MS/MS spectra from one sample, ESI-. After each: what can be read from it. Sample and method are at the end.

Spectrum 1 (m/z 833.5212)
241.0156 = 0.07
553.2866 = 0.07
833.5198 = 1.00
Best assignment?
Ion formula C43H78O13P-; adduct and structure open. A better scan would help confirm this. It comes off at 10.5 min. Energy setting: 30.

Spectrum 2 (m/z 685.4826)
255.2334 = 0.41 "C16H31O2-"
279.2332 = 1.00 "C18H31O2-"
685.4789 = 0.10 "precursor"
What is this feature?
Likely formula C38H71O8P ([M-H]-, ion C38H70O8P-). Likely class: Glycerophospholipids. It comes off at 10.5 min. Energy setting: 30.
Chance of each structure for C38H71O8P [M-H]-: CCCCCC=CCC=CCCCCCCCC(=O)OC(COC(=O)CCCCCCCCCCCCCCC)COP(=O)(O)OC, p=0.30 | CCCCCC=CCC=CCCCCCCCC(=O)OCC(COP(=O)(O)OC)OC(=O)CCCCCCCCCCCCCCC (in silico), p=0.04 | none of these, p=0.66

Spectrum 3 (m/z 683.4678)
255.2339 = 0.28
277.2174 = 1.00 "C18H29O2-"
423.2513 = 0.05 "C20H40O7P-"
Which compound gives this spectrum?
Likely formula C38H69O8P ([M-H]-, ion C38H68O8P-). Likely class: Glycerophospholipids. It comes off at 10.5 min. Energy setting: 30.
Chance of each structure for C38H69O8P [M-H]-: CCCCCC=CCC=CCC=CCCCCC(=O)OC(COC(=O)CCCCCCCCCCCCCCC)COP(=O)(O)OC (in silico), p=0.10 | CCC=CCC=CCC=CCCCCCCCC(=O)OCC(COP(=O)(O)OC)OC(=O)CCCCCCCCCCCCCCC (in silico), p=0.07 | none of these, p=0.83

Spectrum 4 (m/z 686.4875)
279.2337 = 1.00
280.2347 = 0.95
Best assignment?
Probably PA 35:2, C38H71O8P, as [M-H]-. The selected precursor is its M+1 isotope peak. It comes off at 10.5 min. Energy setting: 30.

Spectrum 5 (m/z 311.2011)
149.0967 = 1.00 "C10H13O-"
183.0119 = 0.35
What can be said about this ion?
Likely formula C21H28O2 ([M-H]-, ion C21H27O2-). Likely class: Benzene and substituted derivatives. It comes off at 10.5 min. Energy setting: 30.
Chance of each structure for C21H28O2 [M-H]-: 2-[(3,5-diethyl-2-hydroxyphenyl)methyl]-4,6-diethylphenol, CCc1cc(CC)c(O)c(Cc2cc(CC)cc(CC)c2O)c1, p=0.10 | Cc1cc(Cc2cc(C)c(C(C)C)cc2O)c(O)cc1C(C)C, p=0.07 | 2-tert-butyl-6-[(3-tert-butyl-2-hydroxyphenyl)methyl]phenol, CC(C)(C)c1cccc(Cc2cccc(C(C)(C)C)c2O)c1O, p=0.06 | 4-tert-butyl-2-[(5-tert-butyl-2-hydroxyphenyl)methyl]phenol, CC(C)(C)c1ccc(O)c(Cc2cc(C(C)(C)C)ccc2O)c1, p=0.06 | none of these, p=0.71

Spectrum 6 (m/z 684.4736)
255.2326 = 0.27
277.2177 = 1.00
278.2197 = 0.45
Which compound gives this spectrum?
Probably PA 35:3, C38H69O8P, as [M-H]-. The selected precursor is its M+1 isotope peak. It comes off at 10.6 min. Energy setting: 30.

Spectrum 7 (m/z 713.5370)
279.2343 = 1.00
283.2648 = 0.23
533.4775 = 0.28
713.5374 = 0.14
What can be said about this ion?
Best ion formula, uncertain: C44H73O7-. A better scan would help confirm this. It comes off at 10.6 min. Energy setting: 30.

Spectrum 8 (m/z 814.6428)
286.8853 = 0.26
410.3650 = 1.00 "C25H48NO3-"
Annotation?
Tentatively the lipid HexCer 40:1;O4 (C46H89NO10, [M-H]-). A better scan would help confirm this. It comes off at 10.6 min. Energy setting: 30.

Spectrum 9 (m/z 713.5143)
279.2318 = 1.00 "C18H31O2-"
283.2656 = 0.24
533.4750 = 0.15
665.6499 = 0.05
713.5165 = 0.14 "precursor"
What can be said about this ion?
[M-H]- of PA 37:2, C40H75O8P. A better scan would help confirm this. The spectrum may be mixed. It comes off at 10.6 min. Energy setting: 30.

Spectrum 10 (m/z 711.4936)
277.2176 = 1.00 "C18H29O2-"
279.2327 = 0.46 "C18H31O2-"
281.2484 = 0.53 "C18H33O2-"
283.2640 = 0.57 "C18H35O2-"
702.6586 = 0.12
What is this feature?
Likely formula C40H73O8P ([M-H]-, ion C40H72O8P-). Likely class: Glycerophospholipids. It comes off at 10.7 min. Energy setting: 30.
Chance of each structure for C40H73O8P [M-H]-: CCC=CCC=CCC=CCCCCCCCC(=O)OC(COC(=O)CCCCCCCCCCCCCCCCC)COP(=O)(O)OC, p=0.30 | none of these, p=0.70

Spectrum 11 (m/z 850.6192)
165.3508 = 0.10
410.3642 = 0.25 "C25H48NO3-"
814.6405 = 1.00 "C46H88NO10- (loss of HCl)"
850.6174 = 0.49 "precursor"
Identity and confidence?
Tentatively the lipid HexCer 40:1;O4 (C46H89NO10, [M+Cl]-). This ion alone may not settle the call. It comes off at 10.7 min. Energy setting: 30.

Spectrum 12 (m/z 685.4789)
255.2349 = 0.35
277.8795 = 0.05
278.2206 = 0.06
279.2325 = 1.00 "C18H31O2-"
423.2462 = 0.07
449.2744 = 0.09
458.1525 = 0.03
685.4831 = 0.14 "precursor"
Which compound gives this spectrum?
Likely CCCCCC=CCC=CCCCCCCCC(=O)OC(COC(=O)CCCCCCCCCCCCCCC)COP(=O)(O)OC or a close isomer (C38H71O8P, [M-H]-). Likely class: Glycerophospholipids. A better scan would help confirm this. It comes off at 10.7 min. Energy setting: 30.
Chance of each structure for C38H71O8P [M-H]-: CCCCCC=CCC=CCCCCCCCC(=O)OC(COC(=O)CCCCCCCCCCCCCCC)COP(=O)(O)OC, p=0.14 | CCCCCCCC=CCCCCCCCC(=O)OCC(COP(=O)(O)OC)OC(=O)CCCCCCCC=CCCCCCCC, p=0.05 | CCCCCCC=CCC=CCCCCCCCC(=O)OC(COC(=O)CCCCCCCCCCCCCC)COP(=O)(O)OC, p=0.04 | none of these, p=0.77

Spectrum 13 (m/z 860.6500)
410.3632 = 0.14 "C25H48NO3-"
814.6437 = 1.00 "C46H88NO10- (loss of CH2O2)"
What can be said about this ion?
Ion formula C47H90NO12-; adduct and structure open. Likely class: Sphingolipids. It comes off at 10.7 min. Energy setting: 30.

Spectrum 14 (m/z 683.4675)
255.2340 = 0.36
277.2170 = 1.00 "C18H29O2-"
Annotation?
Likely formula C38H69O8P ([M-H]-, ion C38H68O8P-). Likely class: Glycerophospholipids. It comes off at 10.7 min. Energy setting: 30.
Chance of each structure for C38H69O8P [M-H]-: CCC=CCC=CCC=CCCCCCCCC(=O)OC(COC(=O)CCCCCCCCCCCCCCC)COP(=O)(O)OC, p=0.28 | CCC=CCC=CCC=CCCCCCCCC(=O)OCC(COP(=O)(O)OC)OC(=O)CCCCCCCCCCCCCCC (in silico), p=0.04 | none of these, p=0.68

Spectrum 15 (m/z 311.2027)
149.0969 = 1.00 "C10H13O-"
183.0110 = 0.22
Best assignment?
Likely formula C21H28O2 ([M-H]-, ion C21H27O2-). Likely class: Benzene and substituted derivatives. It comes off at 10.7 min. Energy setting: 30.
Chance of each structure for C21H28O2 [M-H]-: 2-[(3,5-diethyl-2-hydroxyphenyl)methyl]-4,6-diethylphenol, CCc1cc(CC)c(O)c(Cc2cc(CC)cc(CC)c2O)c1, p=0.10 | Cc1cc(Cc2cc(C)c(C(C)C)cc2O)c(O)cc1C(C)C, p=0.07 | 2-tert-butyl-6-[(3-tert-butyl-2-hydroxyphenyl)methyl]phenol, CC(C)(C)c1cccc(Cc2cccc(C(C)(C)C)c2O)c1O, p=0.06 | 4-tert-butyl-2-[(5-tert-butyl-2-hydroxyphenyl)methyl]phenol, CC(C)(C)c1ccc(O)c(Cc2cc(C(C)(C)C)ccc2O)c1, p=0.06 | none of these, p=0.71

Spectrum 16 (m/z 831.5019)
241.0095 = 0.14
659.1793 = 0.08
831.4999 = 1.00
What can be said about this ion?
Ion formula C43H76O13P-; adduct and structure open. A better scan would help confirm this. It comes off at 10.7 min. Energy setting: 30.

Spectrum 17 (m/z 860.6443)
179.0571 = 0.15
410.3652 = 0.15 "C25H48NO3-"
814.6415 = 1.00 "C46H88NO10- (loss of CH2O2)"
Annotation?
Ion formula C47H90NO12-; adduct and structure open. Likely class: Sphingolipids. It comes off at 10.7 min. Energy setting: 30.

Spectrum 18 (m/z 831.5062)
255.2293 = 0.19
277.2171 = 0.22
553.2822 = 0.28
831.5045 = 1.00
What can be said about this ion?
Ion formula C43H76O13P-; adduct and structure open. A better scan would help confirm this. It comes off at 10.7 min. Energy setting: 30.

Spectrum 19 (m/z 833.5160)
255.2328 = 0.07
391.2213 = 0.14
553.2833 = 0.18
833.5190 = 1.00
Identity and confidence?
Ion formula C43H78O13P-; adduct and structure open. A better scan would help confirm this. It comes off at 10.8 min. Energy setting: 30.

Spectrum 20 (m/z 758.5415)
532.4822 = 0.30
712.5383 = 1.00 "C40H74NO9- (loss of CH2O2)"
Which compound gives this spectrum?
Ion formula C41H76NO11-; adduct and structure open. Likely class: Sphingolipids. It comes off at 10.8 min. Energy setting: 30.

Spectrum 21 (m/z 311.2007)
149.0963 = 1.00 "C10H13O-"
183.0119 = 0.46
Annotation?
Likely formula C21H28O2 ([M-H]-, ion C21H27O2-). Likely class: Benzene and substituted derivatives. It comes off at 10.8 min. Energy setting: 30.
Chance of each structure for C21H28O2 [M-H]-: 2-[(3,5-diethyl-2-hydroxyphenyl)methyl]-4,6-diethylphenol, CCc1cc(CC)c(O)c(Cc2cc(CC)cc(CC)c2O)c1, p=0.10 | Cc1cc(Cc2cc(C)c(C(C)C)cc2O)c(O)cc1C(C)C, p=0.07 | 2-tert-butyl-6-[(3-tert-butyl-2-hydroxyphenyl)methyl]phenol, CC(C)(C)c1cccc(Cc2cccc(C(C)(C)C)c2O)c1O, p=0.06 | 4-tert-butyl-2-[(5-tert-butyl-2-hydroxyphenyl)methyl]phenol, CC(C)(C)c1ccc(O)c(Cc2cc(C(C)(C)C)ccc2O)c1, p=0.06 | none of these, p=0.71

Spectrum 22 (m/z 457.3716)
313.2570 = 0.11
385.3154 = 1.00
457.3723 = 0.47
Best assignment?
Best ion formula, uncertain: C30H49O3-. A better scan would help confirm this. Some main peaks are unassigned, so the spectrum may be mixed. It comes off at 10.8 min. Energy setting: 30.

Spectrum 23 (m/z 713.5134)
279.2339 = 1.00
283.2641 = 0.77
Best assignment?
Best ion formula, uncertain: C40H74O8P-. A better scan would help confirm this. It comes off at 10.8 min. Energy setting: 30.

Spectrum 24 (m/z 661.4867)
255.2331 = 1.00 "C16H31O2-"
423.2503 = 0.07 "C20H40O7P-"
Best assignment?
Probably PA 33:0, C36H71O8P, as [M-H]-. It comes off at 10.8 min. Energy setting: 30.

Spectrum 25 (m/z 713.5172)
279.2330 = 1.00 "C18H31O2-"
279.6857 = 0.11
283.2632 = 0.31 "C18H35O2-"
What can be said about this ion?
[M-H]- of PA 37:2, C40H75O8P. It comes off at 10.8 min. Energy setting: 30.

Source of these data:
Sample origin: Ipomoea batatas
Instrument: Shimadzu LCMS-9030
Preparation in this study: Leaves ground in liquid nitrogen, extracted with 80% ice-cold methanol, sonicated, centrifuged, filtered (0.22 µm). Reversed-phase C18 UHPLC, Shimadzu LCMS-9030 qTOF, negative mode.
Extract: 80% methanol
Material: leaves
Strain: Blesbok
Method: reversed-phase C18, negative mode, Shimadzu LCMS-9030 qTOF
Sample: number: 3
Data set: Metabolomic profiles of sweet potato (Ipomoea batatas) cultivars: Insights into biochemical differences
